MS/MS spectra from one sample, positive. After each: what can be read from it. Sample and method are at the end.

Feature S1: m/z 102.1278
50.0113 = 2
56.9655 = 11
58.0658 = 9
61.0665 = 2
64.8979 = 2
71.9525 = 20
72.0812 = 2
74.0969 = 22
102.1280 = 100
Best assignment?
[M+H]+ of C6H15N, probably Triethylamine, CCN(CC)CC. Class: Organonitrogen compounds. A better scan would help confirm this. RT 0.1 min.
Fragment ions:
  102.1280 precursor
  74.0969 C4H12N+ (C2H4 lost)
  72.0812 C4H10N+ (C2H6 lost)
  58.0658 C3H8N+ (C3H8 lost)
Chance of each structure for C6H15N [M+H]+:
  Triethylamine, CCN(CC)CC 0.71
  other 0.29

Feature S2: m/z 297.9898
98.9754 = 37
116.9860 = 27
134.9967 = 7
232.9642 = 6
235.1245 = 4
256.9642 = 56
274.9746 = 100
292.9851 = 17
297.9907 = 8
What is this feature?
Likely inorganic or metal-containing ion. RT 0.2 min.

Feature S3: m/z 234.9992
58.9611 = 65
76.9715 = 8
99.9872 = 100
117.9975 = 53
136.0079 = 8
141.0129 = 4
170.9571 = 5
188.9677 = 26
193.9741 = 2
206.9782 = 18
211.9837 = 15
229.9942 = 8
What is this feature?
Likely inorganic or metal-containing ion. RT 1.0 min.

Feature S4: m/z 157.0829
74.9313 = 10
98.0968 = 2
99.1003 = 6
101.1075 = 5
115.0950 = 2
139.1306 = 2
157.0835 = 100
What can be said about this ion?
No confident match or formula. RT 1.0 min.

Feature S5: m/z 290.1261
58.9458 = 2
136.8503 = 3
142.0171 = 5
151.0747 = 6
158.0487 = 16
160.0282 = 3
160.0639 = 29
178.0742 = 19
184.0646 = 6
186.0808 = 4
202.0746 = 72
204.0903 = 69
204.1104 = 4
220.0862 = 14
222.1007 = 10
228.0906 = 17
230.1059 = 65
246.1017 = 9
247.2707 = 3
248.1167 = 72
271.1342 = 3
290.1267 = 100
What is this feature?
Mass differences fit C2H2O to 248.1167, C2H4O2 to 230.1059. RT 1.1 min.

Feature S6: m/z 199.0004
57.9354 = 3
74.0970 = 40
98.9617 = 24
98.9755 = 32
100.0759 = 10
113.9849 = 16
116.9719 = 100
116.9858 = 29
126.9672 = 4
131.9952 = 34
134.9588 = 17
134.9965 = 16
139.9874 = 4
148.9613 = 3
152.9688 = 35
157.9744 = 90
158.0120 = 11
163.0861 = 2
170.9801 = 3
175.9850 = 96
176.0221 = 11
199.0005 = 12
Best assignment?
Likely inorganic or metal-containing ion. RT 1.1 min.

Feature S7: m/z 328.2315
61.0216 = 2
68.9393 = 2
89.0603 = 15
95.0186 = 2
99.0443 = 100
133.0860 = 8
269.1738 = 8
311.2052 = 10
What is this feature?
Tentatively COCCOCCOCCOCCOCCOCCOC (C14H30O7, [M+NH4]+). Class: Organooxygen compounds. A better scan would help confirm this. RT 1.1 min.
Fragment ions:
  311.2052 C14H31O7+ (NH3 lost)
  133.0860 C6H13O3+ (C8H21NO4 lost)
  99.0443 C5H7O2+
  89.0603 C4H9O2+
Chance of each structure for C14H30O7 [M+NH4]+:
  COCCOCCOCCOCCOCCOCCOC 0.51
  other 0.49

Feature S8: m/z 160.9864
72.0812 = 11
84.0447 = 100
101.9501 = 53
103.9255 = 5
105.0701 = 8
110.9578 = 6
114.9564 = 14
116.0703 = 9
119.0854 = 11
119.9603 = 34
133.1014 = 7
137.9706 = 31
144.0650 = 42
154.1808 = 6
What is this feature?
No annotation. RT 1.4 min.

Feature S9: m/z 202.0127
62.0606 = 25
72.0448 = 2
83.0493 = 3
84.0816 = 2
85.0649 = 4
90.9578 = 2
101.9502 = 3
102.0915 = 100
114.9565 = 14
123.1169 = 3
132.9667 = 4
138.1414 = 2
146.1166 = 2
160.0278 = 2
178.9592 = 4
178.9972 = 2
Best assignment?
Fragments with one fitting formula: 62.0606 C2H8NO+. RT 1.4 min.

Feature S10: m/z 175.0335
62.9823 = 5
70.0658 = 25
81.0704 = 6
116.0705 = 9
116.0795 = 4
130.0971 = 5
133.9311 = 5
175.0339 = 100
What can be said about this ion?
No annotation. RT 1.8 min.

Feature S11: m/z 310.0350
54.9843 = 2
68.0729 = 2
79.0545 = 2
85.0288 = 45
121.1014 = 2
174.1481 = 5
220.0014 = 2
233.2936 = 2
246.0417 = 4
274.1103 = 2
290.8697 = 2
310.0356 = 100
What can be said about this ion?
Fragments with one fitting formula: 85.0288 C4H5O2+. Tentative formulas, best first: C10H14Cl2N3O4+ 0.17. RT 1.8 min.

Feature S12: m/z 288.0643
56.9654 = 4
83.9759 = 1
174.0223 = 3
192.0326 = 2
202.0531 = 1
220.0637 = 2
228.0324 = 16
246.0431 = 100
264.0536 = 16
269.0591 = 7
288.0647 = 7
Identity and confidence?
Tentative formulas, best first: C10H14N3O5S+ 0.61. The first would be C10H13N3O5S as [M+H]+. Assuming C10H14N3O5S+: fragments: 246.0431 C9H12NO5S+, 228.0324 C9H10NO4S+. RT 1.8 min.

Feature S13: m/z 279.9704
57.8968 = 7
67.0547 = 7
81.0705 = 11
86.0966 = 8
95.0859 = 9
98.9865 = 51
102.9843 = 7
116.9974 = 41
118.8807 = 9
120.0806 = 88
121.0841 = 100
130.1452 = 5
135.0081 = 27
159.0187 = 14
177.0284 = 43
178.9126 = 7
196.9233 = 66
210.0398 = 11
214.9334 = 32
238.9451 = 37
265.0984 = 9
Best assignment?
Fragments with one fitting formula: 67.0547 C5H7+. RT 1.9 min.

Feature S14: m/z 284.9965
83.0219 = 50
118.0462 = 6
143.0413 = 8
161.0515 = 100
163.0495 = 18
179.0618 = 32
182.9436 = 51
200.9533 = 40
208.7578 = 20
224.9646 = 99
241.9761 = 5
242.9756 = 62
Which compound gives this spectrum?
Tentative formulas, best first: C10H6FN2O5S+ 0.71. The first would be C10H5FN2O5S as [M+H]+. Assuming C10H6FN2O5S+: peaks explained: 242.9756 C9H4FO5S+, 161.0515 C9H6FN2+. RT 1.9 min.

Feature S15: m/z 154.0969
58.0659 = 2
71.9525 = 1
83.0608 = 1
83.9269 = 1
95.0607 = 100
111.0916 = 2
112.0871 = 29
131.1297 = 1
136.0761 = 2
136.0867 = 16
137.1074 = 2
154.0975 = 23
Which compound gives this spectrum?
[M+H]+ of C7H11N3O, probably N-Acetylhistamine, CC(=O)NCCc1c[nH]cn1. RT 2.0 min.
Fragment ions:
  154.0975 precursor
  136.0867 C7H10N3+ (H2O lost)
  112.0871 C5H10N3+ (C2H2O lost)
  95.0607 C5H7N2+ (piece *CCc1c[nH]cn1)
Chance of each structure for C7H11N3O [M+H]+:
  N-Acetylhistamine, CC(=O)NCCc1c[nH]cn1 0.88
  other 0.12

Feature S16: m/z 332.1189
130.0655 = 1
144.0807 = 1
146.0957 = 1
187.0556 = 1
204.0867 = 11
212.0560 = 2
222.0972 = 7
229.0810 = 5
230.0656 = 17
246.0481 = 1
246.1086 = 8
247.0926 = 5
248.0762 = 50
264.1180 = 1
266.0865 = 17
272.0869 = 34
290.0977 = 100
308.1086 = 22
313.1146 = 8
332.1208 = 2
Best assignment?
No annotation. RT 2.2 min.

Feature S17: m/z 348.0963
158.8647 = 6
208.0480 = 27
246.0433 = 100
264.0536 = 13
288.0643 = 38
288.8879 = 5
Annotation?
Not annotated. RT 2.2 min.

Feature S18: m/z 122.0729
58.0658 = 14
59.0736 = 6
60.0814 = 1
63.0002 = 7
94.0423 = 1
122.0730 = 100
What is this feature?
Tentatively Chlormequat, C[N+](C)(C)CCCl or a related isomer (C5H13ClN, [M]+). RT 2.3 min.
Fragment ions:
  122.0730 precursor
  94.0423 C3H9ClN+ (C2H4 lost)
  63.0002 C2H4Cl+ (C3H9N lost)
  60.0814 C3H10N+ (C2H3Cl lost)
  58.0658 C3H8N+ (C2H5Cl lost)
Chance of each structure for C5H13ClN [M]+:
  Chlormequat, C[N+](C)(C)CCCl 0.35
  other 0.65

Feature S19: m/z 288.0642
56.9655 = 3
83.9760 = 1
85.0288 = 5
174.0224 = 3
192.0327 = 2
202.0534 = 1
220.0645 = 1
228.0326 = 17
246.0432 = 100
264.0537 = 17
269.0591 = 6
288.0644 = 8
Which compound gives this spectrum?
Tentative formulas, best first: C10H14N3O5S+ 0.81. The first would be C10H13N3O5S as [M+H]+. Assuming C10H14N3O5S+: assigned ions: 246.0432 C9H12NO5S+, 228.0326 C9H10NO4S+, 85.0288 C4H5O2+. RT 2.3 min.

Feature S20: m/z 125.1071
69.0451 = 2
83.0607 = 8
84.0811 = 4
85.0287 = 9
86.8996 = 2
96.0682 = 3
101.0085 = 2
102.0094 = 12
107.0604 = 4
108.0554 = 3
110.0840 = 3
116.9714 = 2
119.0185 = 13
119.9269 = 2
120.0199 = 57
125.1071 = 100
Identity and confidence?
Mass differences fit C3H6 to 83.0607. Fragments with one fitting formula: 84.0811 C5H10N+, 83.0607 C4H7N2+. RT 2.3 min.

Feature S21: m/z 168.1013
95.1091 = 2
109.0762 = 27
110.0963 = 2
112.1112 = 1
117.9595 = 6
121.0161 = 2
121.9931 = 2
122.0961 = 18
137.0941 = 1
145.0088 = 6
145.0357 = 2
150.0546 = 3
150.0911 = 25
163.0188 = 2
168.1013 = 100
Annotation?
Mass differences fit H2O to 150.0911, CH2O2 to 122.0961. Fragments with one fitting formula: 122.0961 C8H12N+, 110.0963 C7H12N+, 109.0762 C6H9N2+. RT 2.3 min.

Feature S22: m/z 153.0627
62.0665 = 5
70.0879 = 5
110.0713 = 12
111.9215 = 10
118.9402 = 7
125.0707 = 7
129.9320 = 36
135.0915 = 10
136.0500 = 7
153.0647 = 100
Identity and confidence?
No confident match or formula. RT 2.3 min.

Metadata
Source: Homo sapiens
Instrument: Q-Exactive HF
Time: before training
Treatment: before mindfulness training (control)
Study: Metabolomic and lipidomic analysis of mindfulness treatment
